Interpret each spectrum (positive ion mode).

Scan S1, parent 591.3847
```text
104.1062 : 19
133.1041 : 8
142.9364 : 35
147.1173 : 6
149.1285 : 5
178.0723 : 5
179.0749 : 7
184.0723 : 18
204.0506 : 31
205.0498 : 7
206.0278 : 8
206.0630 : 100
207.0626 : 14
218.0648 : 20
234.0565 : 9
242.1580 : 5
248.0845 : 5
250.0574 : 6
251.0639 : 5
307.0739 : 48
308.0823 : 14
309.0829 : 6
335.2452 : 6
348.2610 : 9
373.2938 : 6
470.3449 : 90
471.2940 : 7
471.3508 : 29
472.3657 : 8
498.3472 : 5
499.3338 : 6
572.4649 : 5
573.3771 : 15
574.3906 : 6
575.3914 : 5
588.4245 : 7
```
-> Low-mass fragments fit 149.1285 C6H17N2O2+, 147.1173 C11H15+. Eluted at 761 s.

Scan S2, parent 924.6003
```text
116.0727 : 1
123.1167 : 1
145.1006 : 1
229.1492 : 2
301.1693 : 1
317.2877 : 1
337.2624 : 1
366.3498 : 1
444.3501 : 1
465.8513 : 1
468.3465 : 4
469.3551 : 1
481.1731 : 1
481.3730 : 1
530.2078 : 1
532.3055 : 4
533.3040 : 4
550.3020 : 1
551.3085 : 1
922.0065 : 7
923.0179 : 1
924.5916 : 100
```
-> Low-mass fragments fit 145.1006 C11H13+, 123.1167 C9H15+. Eluted at 780 s.

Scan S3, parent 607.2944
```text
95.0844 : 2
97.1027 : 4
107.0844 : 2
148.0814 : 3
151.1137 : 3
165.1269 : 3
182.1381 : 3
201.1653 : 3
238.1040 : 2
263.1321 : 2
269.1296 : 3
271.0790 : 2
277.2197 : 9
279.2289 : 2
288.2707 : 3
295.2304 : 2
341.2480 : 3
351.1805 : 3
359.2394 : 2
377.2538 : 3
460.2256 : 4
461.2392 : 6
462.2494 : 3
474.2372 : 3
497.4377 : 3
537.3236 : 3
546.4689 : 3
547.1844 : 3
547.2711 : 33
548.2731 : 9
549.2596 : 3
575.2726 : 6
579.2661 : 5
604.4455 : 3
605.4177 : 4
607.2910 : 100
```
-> Best ion formula, uncertain: C36H39N4O5+. This scan alone may not settle the call. Eluted at 787 s.

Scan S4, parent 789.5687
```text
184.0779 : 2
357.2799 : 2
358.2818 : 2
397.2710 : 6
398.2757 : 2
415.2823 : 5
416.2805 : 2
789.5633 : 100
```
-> Likely CC(CCC(=O)O)C1CCC2C3C(O)CC4CC(OC(=O)CCC(C)C5CCC6C7CCC8CC(O)CCC8(C)C7CC(O)C56C)CCC4(C)C3CCC12C or a close isomer (C48H78O7, [M+Na]+). Class: Steroids and steroid derivatives. Confidence 0.81. Eluted at 795 s.
Candidates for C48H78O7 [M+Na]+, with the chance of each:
  0.17 CC(CCC(=O)O)C1CCC2C3C(O)CC4CC(OC(=O)CCC(C)C5CCC6C7CCC8CC(O)CCC8(C)C7CC(O)C56C)CCC4(C)C3CCC12C
  0.10 CC(CCC(=O)OC1CCC2(C)C(CCC3C2CC(O)C2(C)C(C(C)CCC(=O)O)CCC32)C1)C1CCC2C3CCC4CC(O)CCC4(C)C3CC(O)C12C
  0.07 CC(CCC(=O)OC1CCC2(C)C(C1)CC(O)C1C2CCC2(C)C(C(C)CCC(=O)O)CCC12)C1CCC2C3C(O)CC4CC(O)CCC4(C)C3CCC12C
  0.04 CC(CCC(=O)OC1CC2CC(O)CCC2(C)C2CCC3(C)C(C(C)CCC(=O)O)CCC3C12)C1CCC2C3C(O)CC4CC(O)CCC4(C)C3CCC12C
  0.03 CC(CCC(=O)OC1CCC2(C)C(CCC3C2CC(O)C2(C)C(C(C)CCC(=O)O)CCC32)C1)C1CCC2C3C(O)CC4CC(O)CCC4(C)C3CCC12C
  0.59 other
Fragment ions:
  789.5633: precursor
  415.2823: C24H40NaO4+
  397.2710: C24H38NaO3+
  357.2799: C24H37O2+

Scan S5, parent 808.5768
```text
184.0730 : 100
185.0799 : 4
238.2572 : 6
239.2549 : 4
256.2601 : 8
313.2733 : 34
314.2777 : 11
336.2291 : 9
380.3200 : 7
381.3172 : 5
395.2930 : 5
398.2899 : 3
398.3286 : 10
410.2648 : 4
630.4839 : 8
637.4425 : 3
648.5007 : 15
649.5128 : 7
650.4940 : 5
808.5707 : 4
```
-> Best ion formula, uncertain: C42H83NO11P+. Confidence 0.59. Eluted at 816 s.
Fragment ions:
  808.5707: precursor
  630.4839: C35H69NO6P+
  398.3286: C23H44NO4+
  381.3172: C27H41O+
  336.2291: C16H35NO4P+
  313.2733: C19H37O3+
  184.0730: C5H15NO4P+

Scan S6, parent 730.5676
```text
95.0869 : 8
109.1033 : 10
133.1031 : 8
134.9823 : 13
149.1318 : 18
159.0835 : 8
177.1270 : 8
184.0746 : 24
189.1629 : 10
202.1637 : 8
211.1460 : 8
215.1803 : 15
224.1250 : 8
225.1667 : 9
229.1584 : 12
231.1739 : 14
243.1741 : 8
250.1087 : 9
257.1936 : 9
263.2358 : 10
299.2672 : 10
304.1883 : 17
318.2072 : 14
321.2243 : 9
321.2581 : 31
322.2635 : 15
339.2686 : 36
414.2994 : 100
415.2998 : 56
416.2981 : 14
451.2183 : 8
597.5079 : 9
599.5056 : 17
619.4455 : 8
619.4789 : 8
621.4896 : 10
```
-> Best ion formula, uncertain: C44H76NO7+. This scan alone may not settle the call. Confidence 0.70. Eluted at 840 s.
Fragment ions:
  621.4896: C41H65O4+
  599.5056: C39H67O4+
  597.5079: C36H69O6+
  414.2994: C26H40NO3+
  339.2686: C24H35O+
  321.2581: C24H33+
  318.2072: C19H28NO3+
  263.2358: C18H31O+
  250.1087: C13H16NO4+
  243.1741: C17H23O+
  231.1739: C16H23O+
  229.1584: C16H21O+
  215.1803: C16H23+
  177.1270: C12H17O+
  149.1318: C11H17+

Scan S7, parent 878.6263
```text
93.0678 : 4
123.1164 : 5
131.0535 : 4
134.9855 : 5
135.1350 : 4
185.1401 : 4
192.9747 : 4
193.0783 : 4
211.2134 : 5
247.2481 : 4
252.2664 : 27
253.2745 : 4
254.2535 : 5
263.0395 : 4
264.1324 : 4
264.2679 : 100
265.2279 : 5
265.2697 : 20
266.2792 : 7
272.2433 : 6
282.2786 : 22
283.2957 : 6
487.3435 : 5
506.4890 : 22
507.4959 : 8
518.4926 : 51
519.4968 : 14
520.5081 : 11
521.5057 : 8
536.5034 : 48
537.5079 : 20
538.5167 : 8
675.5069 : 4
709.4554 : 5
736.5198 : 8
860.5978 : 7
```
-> Tentatively the lipid Hex2Cer 34:1;O3 (C46H87NO14, [M+H]+). This scan alone may not settle the call. Confidence 0.74. Eluted at 845 s.
Fragment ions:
  736.5198: C38H74NO12+
  536.5034: C34H66NO3+
  520.5081: C34H66NO2+
  518.4926: C34H64NO2+
  282.2786: C18H36NO+
  264.2679: C18H34N+
  263.0395: C9H11O9+
  123.1164: C9H15+

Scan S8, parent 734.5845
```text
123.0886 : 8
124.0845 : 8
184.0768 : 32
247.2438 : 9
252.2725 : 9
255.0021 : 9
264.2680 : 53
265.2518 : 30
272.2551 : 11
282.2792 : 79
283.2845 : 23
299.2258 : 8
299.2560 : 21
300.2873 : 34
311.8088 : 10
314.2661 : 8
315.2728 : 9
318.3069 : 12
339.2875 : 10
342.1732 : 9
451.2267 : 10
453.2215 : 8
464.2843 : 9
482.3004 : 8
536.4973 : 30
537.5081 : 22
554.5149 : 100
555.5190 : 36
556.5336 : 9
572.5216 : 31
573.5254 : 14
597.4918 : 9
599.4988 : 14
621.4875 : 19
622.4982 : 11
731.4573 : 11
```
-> Mass differences fit C6H12O6 to 554.5149. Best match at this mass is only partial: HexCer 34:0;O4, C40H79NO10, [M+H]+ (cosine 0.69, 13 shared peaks). Eluted at 846 s.

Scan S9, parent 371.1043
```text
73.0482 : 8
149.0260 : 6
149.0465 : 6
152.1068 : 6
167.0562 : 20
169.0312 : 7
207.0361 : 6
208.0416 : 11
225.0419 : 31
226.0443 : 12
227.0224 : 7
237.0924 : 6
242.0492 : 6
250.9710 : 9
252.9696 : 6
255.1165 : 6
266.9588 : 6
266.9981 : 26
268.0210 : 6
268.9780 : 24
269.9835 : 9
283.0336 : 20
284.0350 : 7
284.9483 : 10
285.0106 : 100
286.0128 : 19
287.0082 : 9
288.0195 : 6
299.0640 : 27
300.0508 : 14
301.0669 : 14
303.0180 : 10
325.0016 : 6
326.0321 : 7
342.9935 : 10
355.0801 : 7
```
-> Reads as siloxane background ion. Confidence 0.95. Eluted at 867 s.

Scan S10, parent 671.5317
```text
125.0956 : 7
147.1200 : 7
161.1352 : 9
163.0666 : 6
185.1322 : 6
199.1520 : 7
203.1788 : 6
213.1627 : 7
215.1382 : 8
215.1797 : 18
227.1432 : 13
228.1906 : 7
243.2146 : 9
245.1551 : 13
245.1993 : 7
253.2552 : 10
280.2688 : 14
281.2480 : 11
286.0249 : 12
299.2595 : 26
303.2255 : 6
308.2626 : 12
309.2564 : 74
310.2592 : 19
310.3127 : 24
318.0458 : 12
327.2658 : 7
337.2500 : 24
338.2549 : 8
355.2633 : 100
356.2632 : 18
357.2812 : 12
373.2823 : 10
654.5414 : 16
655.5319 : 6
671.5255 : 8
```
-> C42H71O6+; most likely C42H70O6 as [M+H]+. No structure assigned. Class: Steroids and steroid derivatives. Confidence 0.84. Eluted at 883 s.
Fragment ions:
  671.5255: precursor
  355.2633: C24H35O2+
  309.2564: C23H33+
  299.2595: C18H35O3+
  281.2480: C18H33O2+
  245.1551: C16H21O2+
  227.1432: C16H19O+
  215.1797: C16H23+
  203.1788: C15H23+
  185.1322: C14H17+
  125.0956: C8H13O+

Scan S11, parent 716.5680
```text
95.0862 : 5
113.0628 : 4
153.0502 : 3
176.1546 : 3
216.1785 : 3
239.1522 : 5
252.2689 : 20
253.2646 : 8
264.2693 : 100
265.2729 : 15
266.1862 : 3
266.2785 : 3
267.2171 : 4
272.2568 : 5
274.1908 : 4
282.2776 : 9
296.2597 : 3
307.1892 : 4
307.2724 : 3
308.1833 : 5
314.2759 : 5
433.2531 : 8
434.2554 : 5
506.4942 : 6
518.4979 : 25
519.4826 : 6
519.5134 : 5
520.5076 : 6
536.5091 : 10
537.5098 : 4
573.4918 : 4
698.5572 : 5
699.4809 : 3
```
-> Tentatively the lipid HexCer 34:1;O3 (C40H77NO9, [M+H]+). Confidence 0.57. Eluted at 889 s.
Fragment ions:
  698.5572: C40H76NO8+ (H2O lost)
  520.5076: C34H66NO2+
  519.5134: C35H67O2+
  506.4942: C33H64NO2+
  307.1892: C18H27O4+
  264.2693: C18H34N+
  252.2689: C17H34N+
  95.0862: C7H11+

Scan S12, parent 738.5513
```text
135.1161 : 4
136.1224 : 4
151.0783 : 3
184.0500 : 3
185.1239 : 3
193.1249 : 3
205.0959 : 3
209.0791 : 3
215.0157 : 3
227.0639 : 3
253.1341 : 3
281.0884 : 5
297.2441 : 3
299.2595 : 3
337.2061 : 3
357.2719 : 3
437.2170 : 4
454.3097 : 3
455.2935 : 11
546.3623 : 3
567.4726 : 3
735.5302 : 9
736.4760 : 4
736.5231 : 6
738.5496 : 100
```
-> The ion is C40H77NNaO9+. This ion alone may not settle the call. Eluted at 890 s.

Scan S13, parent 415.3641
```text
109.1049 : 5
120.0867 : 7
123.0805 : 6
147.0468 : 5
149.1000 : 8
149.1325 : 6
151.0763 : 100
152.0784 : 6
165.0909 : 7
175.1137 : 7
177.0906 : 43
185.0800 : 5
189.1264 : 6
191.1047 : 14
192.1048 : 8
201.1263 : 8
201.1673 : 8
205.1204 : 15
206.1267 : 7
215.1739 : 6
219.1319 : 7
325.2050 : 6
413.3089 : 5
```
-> Low-mass fragments fit 151.0763 C9H11O2+, 149.1325 C11H17+. Eluted at 890 s.

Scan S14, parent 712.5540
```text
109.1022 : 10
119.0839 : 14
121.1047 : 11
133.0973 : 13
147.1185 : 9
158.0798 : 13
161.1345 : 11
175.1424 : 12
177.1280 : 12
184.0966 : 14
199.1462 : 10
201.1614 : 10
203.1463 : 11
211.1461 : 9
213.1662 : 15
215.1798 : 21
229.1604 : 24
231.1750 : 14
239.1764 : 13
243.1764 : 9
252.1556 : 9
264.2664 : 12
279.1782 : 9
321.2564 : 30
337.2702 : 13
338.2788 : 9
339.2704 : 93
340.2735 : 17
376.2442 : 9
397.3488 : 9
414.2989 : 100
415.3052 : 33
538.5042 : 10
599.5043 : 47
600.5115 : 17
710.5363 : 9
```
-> [M+H]+ of C44H73NO6; a weak lead is CCCCCC=CCC=CCCCCCCCC(=O)OC1CCC2(C)C(CCC3C2CC(O)C2(C)C(C(C)CCC(=O)NCC(=O)O)CCC32)C1 or something close to it. Class: Steroids and steroid derivatives. Confidence 0.67. Eluted at 897 s.
Candidates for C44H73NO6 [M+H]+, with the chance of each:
  0.67 CCCCCC=CCC=CCCCCCCCC(=O)OC1CCC2(C)C(CCC3C2CC(O)C2(C)C(C(C)CCC(=O)NCC(=O)O)CCC32)C1
  0.33 other
Fragment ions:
  599.5043: C39H67O4+
  414.2989: C26H40NO3+
  397.3488: C28H45O+
  339.2704: C24H35O+
  321.2564: C24H33+
  231.1750: C16H23O+
  215.1798: C16H23+
  184.0966: C9H14NO3+
  177.1280: C12H17O+
  109.1022: C8H13+

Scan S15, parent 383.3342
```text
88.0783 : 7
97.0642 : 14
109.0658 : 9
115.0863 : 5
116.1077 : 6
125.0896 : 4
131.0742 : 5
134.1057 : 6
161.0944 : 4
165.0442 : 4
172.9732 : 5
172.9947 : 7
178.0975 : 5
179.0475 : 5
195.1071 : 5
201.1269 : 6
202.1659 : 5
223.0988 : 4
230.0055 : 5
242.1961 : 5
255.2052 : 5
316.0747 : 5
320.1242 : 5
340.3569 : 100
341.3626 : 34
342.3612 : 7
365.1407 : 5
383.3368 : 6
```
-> Low-mass fragments fit 116.1077 C6H14NO+, 115.0863 C5H11N2O+. Eluted at 899 s.

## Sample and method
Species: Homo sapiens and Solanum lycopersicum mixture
MS platform: maXis
Material: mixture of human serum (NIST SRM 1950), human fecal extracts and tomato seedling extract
Serum percent: 0
Extract: 70/30 methanol/water, SPE Oasis HLB
Title: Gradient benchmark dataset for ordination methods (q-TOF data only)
